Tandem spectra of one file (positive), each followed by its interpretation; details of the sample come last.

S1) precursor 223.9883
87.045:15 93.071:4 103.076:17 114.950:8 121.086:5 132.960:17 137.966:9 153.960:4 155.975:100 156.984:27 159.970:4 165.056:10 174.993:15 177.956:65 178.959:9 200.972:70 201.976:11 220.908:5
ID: Likely inorganic or metal-containing ion. Retention time: 14 s.

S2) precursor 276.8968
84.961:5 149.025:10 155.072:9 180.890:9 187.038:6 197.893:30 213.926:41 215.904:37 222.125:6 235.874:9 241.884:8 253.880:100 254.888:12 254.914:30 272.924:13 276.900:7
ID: Likely inorganic or metal-containing ion. Retention time: 15 s.

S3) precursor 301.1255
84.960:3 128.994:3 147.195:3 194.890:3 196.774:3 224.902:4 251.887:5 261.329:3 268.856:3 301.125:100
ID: Best ion formula, uncertain: C12H22NaO7+. This scan alone may not settle the call. Retention time: 15 s.

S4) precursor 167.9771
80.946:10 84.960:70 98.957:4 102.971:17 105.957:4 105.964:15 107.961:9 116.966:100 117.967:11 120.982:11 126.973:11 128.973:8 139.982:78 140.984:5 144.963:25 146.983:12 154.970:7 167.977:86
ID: Likely inorganic or metal-containing ion. Retention time: 16 s.

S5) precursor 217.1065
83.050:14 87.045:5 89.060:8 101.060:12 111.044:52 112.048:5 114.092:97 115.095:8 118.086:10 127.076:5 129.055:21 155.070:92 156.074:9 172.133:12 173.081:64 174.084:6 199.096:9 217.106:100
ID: Best ion formula, uncertain: C10H17O5+. Likely class: Carboxylic acids and derivatives. Retention time: 19 s.
Peaks: m/z 217.106 precursor; m/z 199.096 C10H15O4+ (loss of H2O); m/z 173.081 C8H13O4+ (loss of C2H4O); m/z 155.070 C8H11O3+ (loss of C2H6O2); m/z 129.055 C6H9O3+ (loss of C4H8O2); m/z 127.076 C7H11O2+ (loss of C3H6O3); m/z 111.044 C6H7O2+; m/z 101.060 C5H9O2+; m/z 89.060 C4H9O2+; m/z 87.045 C4H7O2+; m/z 83.050 C5H7O+

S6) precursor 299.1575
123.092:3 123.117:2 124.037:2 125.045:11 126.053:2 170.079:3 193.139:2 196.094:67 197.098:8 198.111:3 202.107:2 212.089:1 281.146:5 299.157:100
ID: Likely formula C12H24N2O5 ([M+Na]+, ion C12H24N2NaO5+). Likely class: Oxazinanes. This ion alone may not settle the call. Retention time: 19 s.
Peaks: m/z 299.157 precursor; m/z 281.146 C12H22N2NaO4+ (loss of H2O); m/z 198.111 C8H17NNaO3+; m/z 196.094 C8H15NNaO3+; m/z 125.045 C3H9O5+

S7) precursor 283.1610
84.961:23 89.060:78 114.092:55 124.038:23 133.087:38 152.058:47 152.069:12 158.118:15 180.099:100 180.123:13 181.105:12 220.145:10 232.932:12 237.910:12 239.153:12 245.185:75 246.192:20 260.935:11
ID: Likely formula C12H24N2O4 ([M+Na]+, ion C12H24N2NaO4+). This ion alone may not settle the call. Retention time: 20 s.
Peaks: m/z 180.123 C7H18NO4+; m/z 180.099 C8H15NNaO2+; m/z 158.118 C8H16NO2+; m/z 152.069 C6H11NNaO2+; m/z 133.087 C6H13O3+; m/z 124.038 C4H7NNaO2+; m/z 114.092 C6H12NO+; m/z 89.060 C4H9O2+

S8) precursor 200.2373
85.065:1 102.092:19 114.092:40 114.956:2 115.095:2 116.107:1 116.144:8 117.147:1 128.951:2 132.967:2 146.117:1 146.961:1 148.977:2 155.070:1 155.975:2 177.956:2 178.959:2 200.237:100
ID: Best ion formula, uncertain: C13H30N+. This scan alone may not settle the call. Retention time: 20 s.

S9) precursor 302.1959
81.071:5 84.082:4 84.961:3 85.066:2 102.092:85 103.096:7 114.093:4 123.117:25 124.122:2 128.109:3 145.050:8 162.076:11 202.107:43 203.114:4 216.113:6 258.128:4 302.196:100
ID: Tentatively CC1(C)CC(OC(=O)CCC(=O)O)CC(C)(C)N1CCO or a related isomer (C15H27NO5, [M+H]+). Retention time: 20 s.
Peaks: m/z 302.196 precursor; m/z 202.107 C9H16NO4+; m/z 162.076 C6H12NO4+; m/z 145.050 C6H9O4+; m/z 123.117 C9H15+; m/z 114.093 C6H12NO+; m/z 102.092 C5H12NO+; m/z 84.082 C5H10N+; m/z 81.071 C6H9+
Chance of each structure for C15H27NO5 [M+H]+: CC1(C)CC(O)CC(C)(C)N1CCOC(=O)CCC(=O)O: 0.30; CC1(C)CC(OC(=O)CCC(=O)O)CC(C)(C)N1CCO: 0.30; not listed: 0.40

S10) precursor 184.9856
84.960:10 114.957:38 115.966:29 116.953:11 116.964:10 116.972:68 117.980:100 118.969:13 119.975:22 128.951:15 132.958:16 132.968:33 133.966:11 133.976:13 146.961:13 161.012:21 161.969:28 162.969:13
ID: Likely inorganic or metal-containing ion. This scan alone may not settle the call. Retention time: 21 s.

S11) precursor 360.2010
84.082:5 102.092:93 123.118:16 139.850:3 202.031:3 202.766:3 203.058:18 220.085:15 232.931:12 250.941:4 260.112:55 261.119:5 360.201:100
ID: Best ion formula, uncertain: C17H30NO7+. This scan alone may not settle the call. Retention time: 21 s.
Peaks: m/z 360.201 precursor; m/z 260.112 C11H18NO6+; m/z 220.085 C8H14NO6+; m/z 203.058 C8H11O6+; m/z 123.118 C9H15+; m/z 102.092 C5H12NO+; m/z 84.082 C5H10N+

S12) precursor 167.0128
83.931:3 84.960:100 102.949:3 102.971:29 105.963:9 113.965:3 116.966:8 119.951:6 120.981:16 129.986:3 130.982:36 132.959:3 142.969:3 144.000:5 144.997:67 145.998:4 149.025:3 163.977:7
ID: Likely inorganic or metal-containing ion. This scan alone may not settle the call. Retention time: 21 s.

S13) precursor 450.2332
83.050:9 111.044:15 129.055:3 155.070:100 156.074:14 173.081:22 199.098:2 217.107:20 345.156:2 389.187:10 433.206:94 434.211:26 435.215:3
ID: Likely 1,4,7,14,17,20-hexaoxacyclohexacosane-8,13,21,26-tetrone, O=C1CCCCC(=O)OCCOCCOC(=O)CCCCC(=O)OCCOCCO1 (C20H32O10, [M+NH4]+). Likely class: Carboxylic acids and derivatives. Retention time: 22 s.
Peaks: m/z 433.206 C20H33O10+ (loss of NH3); m/z 217.107 C10H17O5+; m/z 173.081 C8H13O4+; m/z 155.070 C8H11O3+; m/z 111.044 C6H7O2+; m/z 83.050 C5H7O+
Chance of each structure for C20H32O10 [M+NH4]+: 1,4,7,14,17,20-hexaoxacyclohexacosane-8,13,21,26-tetrone, O=C1CCCCC(=O)OCCOCCOC(=O)CCCCC(=O)OCCOCCO1: 0.74; not listed: 0.26

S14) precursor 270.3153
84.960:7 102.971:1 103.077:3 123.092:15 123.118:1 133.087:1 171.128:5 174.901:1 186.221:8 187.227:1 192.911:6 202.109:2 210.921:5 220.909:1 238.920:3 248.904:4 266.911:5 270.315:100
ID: Best ion formula, uncertain: C18H40N+. This scan alone may not settle the call. Retention time: 22 s.

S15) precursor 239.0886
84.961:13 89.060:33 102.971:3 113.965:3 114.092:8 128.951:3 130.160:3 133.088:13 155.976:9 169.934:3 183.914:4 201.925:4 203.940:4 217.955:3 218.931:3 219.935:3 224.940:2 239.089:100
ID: Likely inorganic or metal-containing ion. This scan alone may not settle the call. Retention time: 22 s.

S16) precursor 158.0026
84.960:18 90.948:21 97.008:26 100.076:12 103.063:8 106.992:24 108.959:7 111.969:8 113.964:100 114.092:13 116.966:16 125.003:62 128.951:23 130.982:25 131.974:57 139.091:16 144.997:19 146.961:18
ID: Likely inorganic or metal-containing ion. Retention time: 23 s.

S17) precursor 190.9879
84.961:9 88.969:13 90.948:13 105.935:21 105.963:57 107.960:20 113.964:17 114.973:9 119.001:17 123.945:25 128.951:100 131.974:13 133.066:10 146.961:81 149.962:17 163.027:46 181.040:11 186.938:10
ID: Likely inorganic or metal-containing ion. Retention time: 23 s.

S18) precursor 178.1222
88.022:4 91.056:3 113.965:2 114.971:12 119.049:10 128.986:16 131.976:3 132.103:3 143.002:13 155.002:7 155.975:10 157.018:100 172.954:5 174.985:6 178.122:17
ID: The ion is C11H16NO+. This scan alone may not settle the call. Much of the strong signal is not assigned to this ion. Retention time: 24 s.

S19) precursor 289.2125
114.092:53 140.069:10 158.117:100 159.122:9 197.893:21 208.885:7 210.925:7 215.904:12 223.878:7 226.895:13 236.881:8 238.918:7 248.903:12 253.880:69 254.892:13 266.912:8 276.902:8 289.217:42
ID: Best ion formula, uncertain: C14H29N2O4+. Retention time: 24 s.
Peaks: m/z 289.217 precursor; m/z 158.117 C8H16NO2+; m/z 114.092 C6H12NO+

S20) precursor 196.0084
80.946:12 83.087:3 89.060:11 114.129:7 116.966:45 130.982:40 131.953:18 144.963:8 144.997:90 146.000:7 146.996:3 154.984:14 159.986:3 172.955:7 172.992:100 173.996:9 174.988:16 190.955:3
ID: Likely inorganic or metal-containing ion. Retention time: 27 s.

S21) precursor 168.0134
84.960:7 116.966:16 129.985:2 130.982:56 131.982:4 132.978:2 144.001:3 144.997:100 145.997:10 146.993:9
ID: Likely inorganic or metal-containing ion. This scan alone may not settle the call. Retention time: 27 s.

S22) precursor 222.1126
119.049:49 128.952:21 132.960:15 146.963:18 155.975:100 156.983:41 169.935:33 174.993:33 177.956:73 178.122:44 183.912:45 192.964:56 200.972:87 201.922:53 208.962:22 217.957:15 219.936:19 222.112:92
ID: Best ion formula, uncertain: C12H16NO3+. This scan alone may not settle the call. Much of the strong signal is not assigned to this ion. Retention time: 27 s.

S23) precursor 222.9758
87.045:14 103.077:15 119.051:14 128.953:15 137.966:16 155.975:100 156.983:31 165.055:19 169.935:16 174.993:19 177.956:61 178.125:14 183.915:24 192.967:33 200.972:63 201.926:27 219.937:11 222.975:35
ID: Likely inorganic or metal-containing ion. Retention time: 28 s.

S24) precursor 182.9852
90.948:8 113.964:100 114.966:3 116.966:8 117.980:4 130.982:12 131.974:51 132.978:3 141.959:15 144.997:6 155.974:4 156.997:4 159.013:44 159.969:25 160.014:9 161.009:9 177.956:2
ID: Likely inorganic or metal-containing ion. Retention time: 29 s.

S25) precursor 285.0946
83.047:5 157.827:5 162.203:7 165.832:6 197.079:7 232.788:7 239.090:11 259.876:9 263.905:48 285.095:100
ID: Best ion formula, uncertain: C11H18NaO7+. This ion alone may not settle the call. Retention time: 29 s.

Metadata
Source: Homo sapiens
Acquired on: Q Exactive
Study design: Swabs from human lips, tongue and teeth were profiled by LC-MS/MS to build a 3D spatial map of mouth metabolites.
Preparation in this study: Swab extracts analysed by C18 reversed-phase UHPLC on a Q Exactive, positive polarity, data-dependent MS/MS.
Method: C18 RP-UHPLC, Q Exactive, positive mode
Material: mouth swab
Dataset: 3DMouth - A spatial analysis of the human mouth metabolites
